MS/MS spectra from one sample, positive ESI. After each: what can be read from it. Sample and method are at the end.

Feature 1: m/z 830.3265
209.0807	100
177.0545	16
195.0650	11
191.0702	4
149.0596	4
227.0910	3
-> Best ion formula, uncertain: C34H56NO22+. This ion alone may not settle the call. Retention 2.9 min.
Peak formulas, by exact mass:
- 177.0545 C10H9O3+
- 195.0650 C10H11O4+
- 209.0807 C11H13O4+

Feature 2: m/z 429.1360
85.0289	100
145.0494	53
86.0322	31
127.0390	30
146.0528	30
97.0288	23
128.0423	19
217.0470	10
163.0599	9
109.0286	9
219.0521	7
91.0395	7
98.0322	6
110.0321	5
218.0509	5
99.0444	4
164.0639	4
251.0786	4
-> Ion C17H26NaO11+, likely [M+Na]+ of C17H26O11; structure open. This scan alone may not settle the call. Retention 2.9 min.
Peak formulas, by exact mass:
- 85.0289 C4H5O2+
- 91.0395 C3H7O3+
- 97.0288 C5H5O2+
- 99.0444 C5H7O2+
- 109.0286 C6H5O2+
- 127.0390 C6H7O3+
- 145.0494 C6H9O4+
- 163.0599 C6H11O5+
- 217.0470 C10H10NaO4+
Candidates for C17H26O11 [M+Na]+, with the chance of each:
- Ipolamiide, COC(=O)C1=COC(OC2OC(CO)C(O)C(O)C2O)C2C(C)(O)CCC12O (0.07)
- Shanzhiside methyl ester, COC(=O)C1=COC(OC2OC(CO)C(O)C(O)C2O)C2C1C(O)CC2(C)O (0.04)
- not listed (0.89)

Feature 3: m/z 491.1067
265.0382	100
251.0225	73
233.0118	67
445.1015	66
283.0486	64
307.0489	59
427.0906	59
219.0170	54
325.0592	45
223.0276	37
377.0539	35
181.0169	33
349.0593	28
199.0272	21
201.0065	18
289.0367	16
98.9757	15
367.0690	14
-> Reads as metal adduct ion. Retention 2.9 min.

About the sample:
Sample origin: Stachytarpheta cayennensis
MS platform: Q Exactive
Preparation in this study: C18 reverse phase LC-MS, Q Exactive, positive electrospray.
Latitude and longitude as deposited: 21.59 N, 157.96 W
Material: plant
Method: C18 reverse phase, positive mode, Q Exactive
Extract: methanol-water (4:1)
Study: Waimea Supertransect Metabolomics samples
